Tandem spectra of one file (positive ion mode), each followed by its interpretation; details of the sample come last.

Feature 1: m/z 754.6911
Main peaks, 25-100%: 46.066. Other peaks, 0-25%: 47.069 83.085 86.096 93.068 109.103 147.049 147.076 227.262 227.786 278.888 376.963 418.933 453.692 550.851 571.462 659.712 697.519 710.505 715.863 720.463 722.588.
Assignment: Best ion formula, uncertain: C46H92NO6+.
Assigned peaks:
  m/z 83.085 C6H11+

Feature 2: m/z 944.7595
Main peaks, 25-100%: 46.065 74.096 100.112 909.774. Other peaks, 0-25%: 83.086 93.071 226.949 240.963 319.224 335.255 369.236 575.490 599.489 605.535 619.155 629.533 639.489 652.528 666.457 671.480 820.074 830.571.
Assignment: Low-mass fragments fit 100.112 C6H14N+, 93.071 C7H9+, 83.086 C6H11+, 74.096 C4H12N+, 46.065 C2H8N+.

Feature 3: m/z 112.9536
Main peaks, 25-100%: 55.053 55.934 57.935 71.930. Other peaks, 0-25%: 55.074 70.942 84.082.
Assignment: Reads as inorganic or metal-containing ion.

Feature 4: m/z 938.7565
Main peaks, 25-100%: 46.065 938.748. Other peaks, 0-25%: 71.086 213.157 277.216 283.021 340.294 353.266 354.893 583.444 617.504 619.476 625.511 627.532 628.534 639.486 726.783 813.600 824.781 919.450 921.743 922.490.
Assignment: Low-mass fragments fit 71.086 C5H11+, 46.065 C2H8N+.

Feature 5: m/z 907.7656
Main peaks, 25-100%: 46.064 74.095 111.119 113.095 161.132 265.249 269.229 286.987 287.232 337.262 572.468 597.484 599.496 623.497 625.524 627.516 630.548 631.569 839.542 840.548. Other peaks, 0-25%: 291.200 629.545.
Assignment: Low-mass fragments fit 161.132 C12H17+, 74.095 C4H12N+, 46.064 C2H8N+.

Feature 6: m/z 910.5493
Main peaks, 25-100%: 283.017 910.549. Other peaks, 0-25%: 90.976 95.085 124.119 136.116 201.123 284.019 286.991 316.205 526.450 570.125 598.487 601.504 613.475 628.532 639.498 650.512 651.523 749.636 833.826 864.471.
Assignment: Low-mass fragments fit 95.085 C7H11+.

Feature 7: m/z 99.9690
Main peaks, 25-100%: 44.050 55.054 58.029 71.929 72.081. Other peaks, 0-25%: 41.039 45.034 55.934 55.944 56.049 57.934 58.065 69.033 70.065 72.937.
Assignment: No confident match or formula.

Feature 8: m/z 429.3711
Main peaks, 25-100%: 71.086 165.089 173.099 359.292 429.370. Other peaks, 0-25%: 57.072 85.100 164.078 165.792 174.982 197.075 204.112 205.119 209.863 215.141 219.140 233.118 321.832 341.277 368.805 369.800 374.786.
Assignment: Best ion formula, uncertain: C29H49O2+. Much of the strong signal is not assigned to this ion.

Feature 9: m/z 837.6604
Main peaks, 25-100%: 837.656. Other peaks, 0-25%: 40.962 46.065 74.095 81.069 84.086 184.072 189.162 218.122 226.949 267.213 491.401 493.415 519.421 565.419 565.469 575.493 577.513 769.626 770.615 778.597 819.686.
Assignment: Low-mass fragments fit 81.069 C6H9+, 46.065 C2H8N+.

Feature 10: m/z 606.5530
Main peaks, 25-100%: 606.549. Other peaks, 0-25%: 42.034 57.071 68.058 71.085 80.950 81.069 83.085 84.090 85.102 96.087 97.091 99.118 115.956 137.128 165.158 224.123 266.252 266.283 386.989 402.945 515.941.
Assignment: Low-mass fragments fit 99.118 C7H15+, 85.102 C6H13+, 83.085 C6H11+, 71.085 C5H11+, 42.034 C2H4N+.

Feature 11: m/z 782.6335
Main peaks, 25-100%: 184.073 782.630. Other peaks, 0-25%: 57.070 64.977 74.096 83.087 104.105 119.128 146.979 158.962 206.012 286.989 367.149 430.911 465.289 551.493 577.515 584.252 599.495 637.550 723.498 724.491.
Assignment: Low-mass fragments fit 74.096 C4H12N+, 57.070 C4H9+.

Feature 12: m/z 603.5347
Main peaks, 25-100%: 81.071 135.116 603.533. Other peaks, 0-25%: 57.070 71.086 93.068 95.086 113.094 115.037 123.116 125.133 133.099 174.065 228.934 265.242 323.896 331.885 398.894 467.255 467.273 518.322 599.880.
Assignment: Best ion formula, uncertain: C39H71O4+.

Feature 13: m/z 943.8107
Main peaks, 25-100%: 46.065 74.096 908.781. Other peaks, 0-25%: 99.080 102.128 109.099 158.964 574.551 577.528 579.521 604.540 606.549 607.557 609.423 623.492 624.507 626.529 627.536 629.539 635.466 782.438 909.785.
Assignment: Low-mass fragments fit 102.128 C6H16N+, 74.096 C4H12N+, 46.065 C2H8N+.

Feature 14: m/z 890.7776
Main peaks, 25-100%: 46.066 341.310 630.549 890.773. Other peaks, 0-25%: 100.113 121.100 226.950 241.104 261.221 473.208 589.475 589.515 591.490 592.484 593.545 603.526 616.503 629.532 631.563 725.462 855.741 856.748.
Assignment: Mass differences fit H2O + NH3 to 855.741. Low-mass fragments fit 100.113 C6H14N+, 46.066 C2H8N+.

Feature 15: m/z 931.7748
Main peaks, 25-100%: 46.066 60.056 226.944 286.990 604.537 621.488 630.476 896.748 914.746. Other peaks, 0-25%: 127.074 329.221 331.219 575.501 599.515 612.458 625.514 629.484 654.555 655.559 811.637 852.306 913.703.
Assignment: Best ion formula, uncertain: C61H103O6+.

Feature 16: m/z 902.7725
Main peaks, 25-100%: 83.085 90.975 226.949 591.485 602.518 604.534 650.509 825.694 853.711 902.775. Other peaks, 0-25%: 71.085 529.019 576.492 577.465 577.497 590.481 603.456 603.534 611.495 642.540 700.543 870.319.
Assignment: Low-mass fragments fit 83.085 C6H11+, 71.085 C5H11+.

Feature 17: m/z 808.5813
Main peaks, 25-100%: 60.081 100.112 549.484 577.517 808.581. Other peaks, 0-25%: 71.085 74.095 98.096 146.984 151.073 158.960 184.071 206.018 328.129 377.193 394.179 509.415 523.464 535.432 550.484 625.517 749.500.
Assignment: Low-mass fragments fit 100.112 C6H14N+, 98.096 C6H12N+, 71.085 C5H11+, 60.081 C3H10N+.

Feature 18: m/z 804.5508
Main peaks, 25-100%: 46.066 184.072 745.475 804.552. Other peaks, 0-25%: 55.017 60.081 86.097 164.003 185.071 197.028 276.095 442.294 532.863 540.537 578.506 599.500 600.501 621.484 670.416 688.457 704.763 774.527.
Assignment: Tentatively the lipid PC 36:4 (C44H80NO8P, [M+Na]+).
Assigned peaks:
  m/z 46.066 C2H8N+
  m/z 55.017 C3H3O+
  m/z 60.081 C3H10N+
  m/z 86.097 C5H12N+
  m/z 540.537 C34H70NO3+
  m/z 600.501 C38H66NO4+
  m/z 745.475 C41H71NaO8P+ (C3H9N lost)
  m/z 804.552 C44H80NNaO8P+ precursor

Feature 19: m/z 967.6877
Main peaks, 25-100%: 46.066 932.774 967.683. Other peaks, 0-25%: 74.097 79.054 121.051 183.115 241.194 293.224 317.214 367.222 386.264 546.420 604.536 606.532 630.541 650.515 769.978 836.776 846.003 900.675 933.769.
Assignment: Low-mass fragments fit 79.054 C6H7+, 74.097 C4H12N+.

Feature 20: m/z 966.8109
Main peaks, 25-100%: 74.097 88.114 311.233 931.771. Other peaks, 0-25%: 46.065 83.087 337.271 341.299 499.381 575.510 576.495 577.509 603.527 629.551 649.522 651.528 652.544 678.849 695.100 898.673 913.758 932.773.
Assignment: Mass differences fit H2O + NH3 to 931.771. Low-mass fragments fit 74.097 C4H12N+, 46.065 C2H8N+.

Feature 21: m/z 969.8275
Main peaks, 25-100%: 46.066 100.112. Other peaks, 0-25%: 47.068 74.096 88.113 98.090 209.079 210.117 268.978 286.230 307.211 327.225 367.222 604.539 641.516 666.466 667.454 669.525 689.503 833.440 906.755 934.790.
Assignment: Low-mass fragments fit 100.112 C6H14N+, 74.096 C4H12N+, 46.066 C2H8N+.

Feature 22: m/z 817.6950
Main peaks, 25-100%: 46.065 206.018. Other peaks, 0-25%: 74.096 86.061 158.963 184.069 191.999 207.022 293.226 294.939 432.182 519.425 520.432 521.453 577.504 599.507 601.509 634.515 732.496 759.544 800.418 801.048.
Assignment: Low-mass fragments fit 86.061 C4H8NO+, 74.096 C4H12N+, 46.065 C2H8N+.

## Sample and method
Sample origin: Homo sapiens
MS platform: 6545 Q-TOF LC/MS
Dataset: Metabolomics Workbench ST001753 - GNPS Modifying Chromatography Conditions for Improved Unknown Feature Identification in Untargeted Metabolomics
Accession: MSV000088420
